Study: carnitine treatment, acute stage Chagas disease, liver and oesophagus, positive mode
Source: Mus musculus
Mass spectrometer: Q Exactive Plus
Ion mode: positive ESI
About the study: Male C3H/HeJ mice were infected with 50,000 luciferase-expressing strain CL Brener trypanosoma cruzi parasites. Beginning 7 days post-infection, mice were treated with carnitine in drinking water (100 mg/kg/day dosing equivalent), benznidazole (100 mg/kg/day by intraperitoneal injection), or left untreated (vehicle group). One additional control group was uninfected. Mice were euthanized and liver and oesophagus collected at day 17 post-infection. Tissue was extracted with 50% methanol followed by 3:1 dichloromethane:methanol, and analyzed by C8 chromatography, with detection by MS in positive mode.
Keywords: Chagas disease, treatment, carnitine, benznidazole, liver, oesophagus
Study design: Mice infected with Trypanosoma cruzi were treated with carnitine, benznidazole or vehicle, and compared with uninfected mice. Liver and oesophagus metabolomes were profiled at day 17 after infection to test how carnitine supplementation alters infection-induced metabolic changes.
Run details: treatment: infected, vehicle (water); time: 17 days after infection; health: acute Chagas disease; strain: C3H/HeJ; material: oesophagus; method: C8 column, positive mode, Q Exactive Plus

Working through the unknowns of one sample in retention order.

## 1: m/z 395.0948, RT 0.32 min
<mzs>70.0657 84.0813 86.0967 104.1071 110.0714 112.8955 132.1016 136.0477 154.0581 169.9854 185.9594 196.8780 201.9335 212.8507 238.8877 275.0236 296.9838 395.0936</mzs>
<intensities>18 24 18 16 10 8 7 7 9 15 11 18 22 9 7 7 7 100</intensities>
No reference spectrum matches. No formula scored well. Low-mass fragments fit 110.0714 C5H8N3+, 104.1071 C5H14NO+, 86.0967 C5H12N+, 84.0813 C5H10N+, 70.0657 C4H8N+. Often a marker: 110.0714 (histidine immonium), 104.1071 (choline), 86.0967 (leucine or isoleucine immonium); isomers are possible.

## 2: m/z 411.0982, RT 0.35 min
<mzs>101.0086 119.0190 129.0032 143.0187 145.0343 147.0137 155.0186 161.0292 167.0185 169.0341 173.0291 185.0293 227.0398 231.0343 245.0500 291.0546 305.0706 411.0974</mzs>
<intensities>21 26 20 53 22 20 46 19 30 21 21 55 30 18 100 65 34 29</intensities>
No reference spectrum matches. Formula candidates: C19H18F3N2O3S+ 0.30.

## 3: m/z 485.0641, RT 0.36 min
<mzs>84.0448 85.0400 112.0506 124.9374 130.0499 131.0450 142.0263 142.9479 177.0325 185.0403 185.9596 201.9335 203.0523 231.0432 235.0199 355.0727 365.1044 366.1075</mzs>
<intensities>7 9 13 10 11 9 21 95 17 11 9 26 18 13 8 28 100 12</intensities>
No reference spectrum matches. No formula scored well. Low-mass fragments fit 130.0499 C5H8NO3+, 112.0506 C4H6N3O+, 85.0400 C3H5N2O+, 84.0448 C4H6NO+.

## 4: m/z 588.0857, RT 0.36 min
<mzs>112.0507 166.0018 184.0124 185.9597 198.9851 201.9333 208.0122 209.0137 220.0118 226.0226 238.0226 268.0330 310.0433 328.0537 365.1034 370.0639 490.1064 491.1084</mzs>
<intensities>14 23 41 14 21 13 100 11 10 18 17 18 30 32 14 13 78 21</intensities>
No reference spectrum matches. No formula scored well. Low-mass fragments fit 112.0507 C4H6N3O+.

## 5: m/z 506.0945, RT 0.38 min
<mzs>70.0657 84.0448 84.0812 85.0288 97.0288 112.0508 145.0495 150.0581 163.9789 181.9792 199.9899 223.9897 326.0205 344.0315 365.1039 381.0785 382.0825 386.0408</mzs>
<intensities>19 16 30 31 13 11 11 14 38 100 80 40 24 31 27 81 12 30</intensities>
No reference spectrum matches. No formula scored well. Low-mass fragments fit 97.0288 C5H5O2+, 85.0288 C4H5O2+, 84.0812 C5H10N+, 84.0448 C4H6NO+, 70.0657 C4H8N+. Often a marker: 84.0812 (lysine or pipecolate immonium), 84.0448 (glutamate or glutamine fragment), 70.0657 (proline immonium); isomers are possible.

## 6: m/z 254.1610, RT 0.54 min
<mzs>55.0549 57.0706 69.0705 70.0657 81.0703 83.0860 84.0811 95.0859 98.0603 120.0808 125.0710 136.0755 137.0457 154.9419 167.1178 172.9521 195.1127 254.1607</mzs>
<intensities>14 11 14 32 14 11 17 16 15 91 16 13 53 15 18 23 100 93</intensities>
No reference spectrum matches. No formula scored well. Low-mass fragments fit 120.0808 C8H10N+, 57.0706 C4H9+. Often a marker: 120.0808 (phenylalanine immonium); isomers are possible.

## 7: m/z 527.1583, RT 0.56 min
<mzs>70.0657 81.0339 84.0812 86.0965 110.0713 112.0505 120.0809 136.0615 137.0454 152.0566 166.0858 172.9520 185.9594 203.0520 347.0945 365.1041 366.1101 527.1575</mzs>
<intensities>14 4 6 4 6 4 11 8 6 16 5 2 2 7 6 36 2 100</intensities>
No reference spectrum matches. No formula scored well. Mass differences fit C6H12O6 to 347.0945, C12H20O10 to 203.0520. Low-mass fragments fit 120.0809 C8H10N+, 112.0505 C4H6N3O+, 110.0713 C5H8N3+, 86.0965 C5H12N+, 84.0812 C5H10N+, 81.0339 C5H5O+, 70.0657 C4H8N+. Often a marker: 120.0809 (phenylalanine immonium), 110.0713 (histidine immonium), 84.0812 (lysine or pipecolate immonium); isomers are possible.

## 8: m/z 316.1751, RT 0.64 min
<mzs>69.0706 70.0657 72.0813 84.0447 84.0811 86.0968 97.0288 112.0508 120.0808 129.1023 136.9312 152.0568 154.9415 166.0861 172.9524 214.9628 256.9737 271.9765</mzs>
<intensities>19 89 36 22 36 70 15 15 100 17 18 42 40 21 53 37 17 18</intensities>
Tentative composition C15H26NO6+. The call may need more than this one scan.
Peak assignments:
166.0861 C9H12NO2+
120.0808 C8H10N+
97.0288 C5H5O2+
86.0968 C5H12N+
84.0811 C5H10N+
84.0447 C4H6NO+
72.0813 C4H10N+
70.0657 C4H8N+
69.0706 C5H9+

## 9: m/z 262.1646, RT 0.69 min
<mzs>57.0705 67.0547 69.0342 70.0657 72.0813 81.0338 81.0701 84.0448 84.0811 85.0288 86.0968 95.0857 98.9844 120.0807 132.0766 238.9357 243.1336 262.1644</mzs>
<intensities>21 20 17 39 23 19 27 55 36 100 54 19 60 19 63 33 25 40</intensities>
Tentative composition C12H24NO5+. A better scan would help confirm this.
Peak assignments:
262.1644 C12H24NO5+ precursor
120.0807 C8H10N+
95.0857 C7H11+
86.0968 C5H12N+
85.0288 C4H5O2+
84.0811 C5H10N+
84.0448 C4H6NO+
81.0701 C6H9+
81.0338 C5H5O+
72.0813 C4H10N+
70.0657 C4H8N+
69.0342 C4H5O+
67.0547 C5H7+
57.0705 C4H9+

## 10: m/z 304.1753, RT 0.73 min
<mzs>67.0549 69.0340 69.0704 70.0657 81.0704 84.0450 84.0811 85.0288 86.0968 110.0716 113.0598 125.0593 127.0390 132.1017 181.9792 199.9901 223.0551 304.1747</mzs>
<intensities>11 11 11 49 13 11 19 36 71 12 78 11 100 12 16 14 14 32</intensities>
Tentative composition C14H26NO6+.
Peak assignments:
304.1747 C14H26NO6+ precursor
132.1017 C6H14NO2+
127.0390 C6H7O3+
125.0593 C7H9O2+
113.0598 C6H9O2+
86.0968 C5H12N+
85.0288 C4H5O2+
84.0811 C5H10N+
84.0450 C4H6NO+
81.0704 C6H9+
70.0657 C4H8N+
69.0704 C5H9+
69.0340 C4H5O+
67.0549 C5H7+

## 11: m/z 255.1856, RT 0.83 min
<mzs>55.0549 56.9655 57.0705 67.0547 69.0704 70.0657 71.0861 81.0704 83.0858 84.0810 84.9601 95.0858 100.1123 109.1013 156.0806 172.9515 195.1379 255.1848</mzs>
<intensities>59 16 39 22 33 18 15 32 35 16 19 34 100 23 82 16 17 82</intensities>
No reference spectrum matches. Formula candidates: C17H23N2+ 0.53. Top candidate: [M+H]+ of C17H22N2. Assuming C17H23N2+: assigned ions: 156.0806 C11H10N+, 109.1013 C8H13+, 100.1123 C6H14N+, 95.0858 C7H11+, 84.0810 C5H10N+, 83.0858 C6H11+, 81.0704 C6H9+, 71.0861 C5H11+, 70.0657 C4H8N+, 69.0704 C5H9+, 67.0547 C5H7+, 57.0705 C4H9+, 55.0549 C4H7+.

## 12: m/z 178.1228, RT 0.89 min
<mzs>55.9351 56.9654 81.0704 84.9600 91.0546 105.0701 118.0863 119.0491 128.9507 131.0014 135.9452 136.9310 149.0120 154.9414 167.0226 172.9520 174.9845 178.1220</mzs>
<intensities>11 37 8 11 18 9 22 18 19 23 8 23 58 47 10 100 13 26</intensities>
Tentative composition C11H16NO+. Some main peaks are unassigned, so the spectrum may be mixed.

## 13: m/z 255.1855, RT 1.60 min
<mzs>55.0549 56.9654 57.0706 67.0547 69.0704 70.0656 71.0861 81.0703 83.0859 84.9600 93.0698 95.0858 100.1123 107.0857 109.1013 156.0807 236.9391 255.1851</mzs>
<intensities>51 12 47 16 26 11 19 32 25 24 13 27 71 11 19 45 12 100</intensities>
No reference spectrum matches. Formula candidates: C17H23N2+ 0.56. Top candidate: [M+H]+ of C17H22N2. Assuming C17H23N2+: assigned ions: 156.0807 C11H10N+, 109.1013 C8H13+, 107.0857 C8H11+, 100.1123 C6H14N+, 95.0858 C7H11+, 93.0698 C7H9+, 83.0859 C6H11+, 81.0703 C6H9+, 71.0861 C5H11+, 70.0656 C4H8N+, 69.0704 C5H9+, 67.0547 C5H7+, 57.0706 C4H9+, 55.0549 C4H7+.

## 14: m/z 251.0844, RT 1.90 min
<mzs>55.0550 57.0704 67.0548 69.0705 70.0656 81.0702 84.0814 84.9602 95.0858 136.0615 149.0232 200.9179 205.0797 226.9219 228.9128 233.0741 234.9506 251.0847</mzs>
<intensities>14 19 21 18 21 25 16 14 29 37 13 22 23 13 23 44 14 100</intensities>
Tentative composition C12H15N2O2S+.
Peak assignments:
251.0847 C12H15N2O2S+ precursor
233.0741 C12H13N2OS+ loss of H2O
205.0797 C11H13N2S+ loss of CH2O2
95.0858 C7H11+
84.0814 C5H10N+
81.0702 C6H9+
70.0656 C4H8N+
69.0705 C5H9+
67.0548 C5H7+
57.0704 C4H9+
55.0550 C4H7+

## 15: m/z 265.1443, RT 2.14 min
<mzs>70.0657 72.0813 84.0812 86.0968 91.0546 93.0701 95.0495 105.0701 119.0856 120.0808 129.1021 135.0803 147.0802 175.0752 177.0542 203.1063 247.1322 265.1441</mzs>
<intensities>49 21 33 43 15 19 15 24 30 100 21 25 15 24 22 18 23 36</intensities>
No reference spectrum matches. Formula candidates: C16H17N4+ 0.41. Low-mass fragments fit 120.0808 C8H10N+, 119.0856 C9H11+, 105.0701 C8H9+, 95.0495 C6H7O+, 93.0701 C7H9+, 91.0546 C7H7+, 86.0968 C5H12N+, 84.0812 C5H10N+, 72.0813 C4H10N+, 70.0657 C4H8N+. Often a marker: 120.0808 (phenylalanine immonium), 91.0546 (benzyl or tropylium), 86.0968 (leucine or isoleucine immonium); isomers are possible.

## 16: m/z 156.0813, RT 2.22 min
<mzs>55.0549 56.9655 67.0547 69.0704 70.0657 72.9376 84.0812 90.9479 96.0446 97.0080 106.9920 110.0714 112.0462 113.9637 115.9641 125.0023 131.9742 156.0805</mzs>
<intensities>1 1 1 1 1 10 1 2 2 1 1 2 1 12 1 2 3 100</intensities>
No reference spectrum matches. No formula scored well.

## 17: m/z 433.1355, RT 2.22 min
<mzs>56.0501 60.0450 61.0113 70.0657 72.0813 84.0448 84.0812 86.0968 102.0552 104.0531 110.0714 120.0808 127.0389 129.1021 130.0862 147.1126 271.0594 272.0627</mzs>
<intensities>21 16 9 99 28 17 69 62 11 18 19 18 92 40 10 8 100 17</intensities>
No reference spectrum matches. Formula candidates: C20H25N4O3S2+ 0.23; C19H21N4O8+ 0.08. Low-mass fragments fit 147.1126 C6H15N2O2+, 120.0808 C8H10N+, 110.0714 C5H8N3+, 102.0552 C4H8NO2+, 86.0968 C5H12N+, 84.0812 C5H10N+, 84.0448 C4H6NO+, 72.0813 C4H10N+, 70.0657 C4H8N+, 60.0450 C2H6NO+, 56.0501 C3H6N+. Often a marker: 120.0808 (phenylalanine immonium), 110.0714 (histidine immonium), 86.0968 (leucine or isoleucine immonium); isomers are possible.

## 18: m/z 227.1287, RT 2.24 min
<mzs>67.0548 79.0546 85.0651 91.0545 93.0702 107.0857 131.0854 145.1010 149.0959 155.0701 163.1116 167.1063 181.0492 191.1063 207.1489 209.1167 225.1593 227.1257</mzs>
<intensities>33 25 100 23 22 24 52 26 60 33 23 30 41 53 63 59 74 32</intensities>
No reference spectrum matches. No formula scored well. Low-mass fragments fit 107.0857 C8H11+, 93.0702 C7H9+, 91.0545 C7H7+, 85.0651 C5H9O+, 79.0546 C6H7+, 67.0548 C5H7+. Often a marker: 91.0545 (benzyl or tropylium); isomers are possible.

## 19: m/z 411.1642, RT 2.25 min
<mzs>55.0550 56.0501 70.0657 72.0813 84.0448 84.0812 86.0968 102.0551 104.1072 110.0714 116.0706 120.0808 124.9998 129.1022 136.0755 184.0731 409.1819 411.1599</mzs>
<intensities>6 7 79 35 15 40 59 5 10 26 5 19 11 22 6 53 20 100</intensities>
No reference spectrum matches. No formula scored well. Low-mass fragments fit 120.0808 C8H10N+, 116.0706 C5H10NO2+, 110.0714 C5H8N3+, 104.1072 C5H14NO+, 102.0551 C4H8NO2+, 86.0968 C5H12N+, 84.0812 C5H10N+, 84.0448 C4H6NO+, 72.0813 C4H10N+, 70.0657 C4H8N+, 56.0501 C3H6N+, 55.0550 C4H7+. Often a marker: 120.0808 (phenylalanine immonium), 110.0714 (histidine immonium), 84.0812 (lysine or pipecolate immonium); isomers are possible.

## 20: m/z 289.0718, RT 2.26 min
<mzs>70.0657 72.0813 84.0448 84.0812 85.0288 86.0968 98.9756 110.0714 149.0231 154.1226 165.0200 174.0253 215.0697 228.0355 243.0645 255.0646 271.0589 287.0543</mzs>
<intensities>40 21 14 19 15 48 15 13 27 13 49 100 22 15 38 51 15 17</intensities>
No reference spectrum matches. No formula scored well. Low-mass fragments fit 110.0714 C5H8N3+, 86.0968 C5H12N+, 85.0288 C4H5O2+, 84.0812 C5H10N+, 84.0448 C4H6NO+, 72.0813 C4H10N+, 70.0657 C4H8N+. Often a marker: 86.0968 (leucine or isoleucine immonium), 84.0812 (lysine or pipecolate immonium), 70.0657 (proline immonium); isomers are possible.

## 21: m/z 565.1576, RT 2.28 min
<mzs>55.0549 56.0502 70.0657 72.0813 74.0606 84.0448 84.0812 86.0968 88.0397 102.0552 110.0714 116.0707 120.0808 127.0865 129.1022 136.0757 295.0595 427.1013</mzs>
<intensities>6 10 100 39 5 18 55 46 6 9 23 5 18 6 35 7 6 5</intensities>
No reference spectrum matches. No formula scored well. Low-mass fragments fit 120.0808 C8H10N+, 116.0707 C5H10NO2+, 110.0714 C5H8N3+, 102.0552 C4H8NO2+, 88.0397 C3H6NO2+, 86.0968 C5H12N+, 84.0812 C5H10N+, 84.0448 C4H6NO+, 74.0606 C3H8NO+, 72.0813 C4H10N+, 70.0657 C4H8N+, 56.0502 C3H6N+, 55.0549 C4H7+. Often a marker: 120.0808 (phenylalanine immonium), 110.0714 (histidine immonium), 86.0968 (leucine or isoleucine immonium); isomers are possible.

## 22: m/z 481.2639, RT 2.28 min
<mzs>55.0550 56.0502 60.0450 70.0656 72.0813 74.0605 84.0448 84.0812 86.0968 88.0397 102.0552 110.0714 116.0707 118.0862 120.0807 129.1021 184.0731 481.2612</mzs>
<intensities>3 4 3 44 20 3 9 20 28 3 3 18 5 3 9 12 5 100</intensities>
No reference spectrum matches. No formula scored well. Low-mass fragments fit 120.0807 C8H10N+, 118.0862 C5H12NO2+, 116.0707 C5H10NO2+, 110.0714 C5H8N3+, 102.0552 C4H8NO2+, 88.0397 C3H6NO2+, 86.0968 C5H12N+, 84.0812 C5H10N+, 84.0448 C4H6NO+, 74.0605 C3H8NO+, 72.0813 C4H10N+, 70.0656 C4H8N+, 60.0450 C2H6NO+, 56.0502 C3H6N+, 55.0550 C4H7+. Often a marker: 120.0807 (phenylalanine immonium), 110.0714 (histidine immonium), 84.0812 (lysine or pipecolate immonium); isomers are possible.

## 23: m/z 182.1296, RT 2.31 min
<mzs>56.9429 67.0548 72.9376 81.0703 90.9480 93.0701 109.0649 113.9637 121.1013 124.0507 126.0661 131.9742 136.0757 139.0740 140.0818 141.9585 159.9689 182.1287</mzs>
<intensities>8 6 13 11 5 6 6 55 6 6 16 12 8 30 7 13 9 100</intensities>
C9H16N3O+; most likely C9H15N3O as [M+H]+. No structure assigned.

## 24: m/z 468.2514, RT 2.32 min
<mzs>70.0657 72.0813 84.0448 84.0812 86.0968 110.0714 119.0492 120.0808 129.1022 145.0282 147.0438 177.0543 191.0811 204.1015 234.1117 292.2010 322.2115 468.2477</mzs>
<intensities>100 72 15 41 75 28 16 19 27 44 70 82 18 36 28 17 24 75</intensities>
Tentatively COc1cc(C=CC(=O)N(CCCCN)CCCNC(=O)C=Cc2ccc(O)cc2)ccc1O or a related isomer (C26H33N3O5, [M+H]+). Class: Cinnamic acids and derivatives.
Peak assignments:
468.2477 C26H34N3O5+ precursor
322.2115 C17H28N3O3+
292.2010 C16H26N3O2+
234.1117 C13H16NO3+
204.1015 C12H14NO2+
191.0811 C10H11N2O2+
177.0543 C10H9O3+
147.0438 C9H7O2+
145.0282 C9H5O2+
129.1022 C6H13N2O+
120.0808 C8H10N+
119.0492 C8H7O+
110.0714 C5H8N3+
86.0968 C5H12N+
84.0812 C5H10N+
84.0448 C4H6NO+
72.0813 C4H10N+
70.0657 C4H8N+
Ranked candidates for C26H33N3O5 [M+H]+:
COc1cc(C=CC(=O)N(CCCCN)CCCNC(=O)C=Cc2ccc(O)cc2)ccc1O (0.08)
COc1cc(C=CC(=O)NCCCCNCCCNC(=O)C=Cc2ccc(O)cc2)ccc1O (0.07)
COc1cc(C=CC(=O)NCCCN(CCCCN)C(=O)C=Cc2ccc(O)cc2)ccc1O (0.06)
COc1cc(C=CC(=O)NCCCNCCCCNC(=O)C=Cc2ccc(O)cc2)ccc1O (0.06)
other (0.73)

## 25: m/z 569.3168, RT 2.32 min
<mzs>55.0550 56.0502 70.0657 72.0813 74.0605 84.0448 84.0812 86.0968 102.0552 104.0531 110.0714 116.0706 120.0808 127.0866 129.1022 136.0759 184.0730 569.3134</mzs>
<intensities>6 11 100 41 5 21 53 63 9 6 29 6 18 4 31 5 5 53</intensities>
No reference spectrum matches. Formula candidates: C27H45N4O9+ 0.08. Low-mass fragments fit 120.0808 C8H10N+, 116.0706 C5H10NO2+, 110.0714 C5H8N3+, 102.0552 C4H8NO2+, 86.0968 C5H12N+, 84.0812 C5H10N+, 84.0448 C4H6NO+, 74.0605 C3H8NO+, 72.0813 C4H10N+, 70.0657 C4H8N+, 56.0502 C3H6N+, 55.0550 C4H7+. Often a marker: 120.0808 (phenylalanine immonium), 110.0714 (histidine immonium), 84.0812 (lysine or pipecolate immonium); isomers are possible.
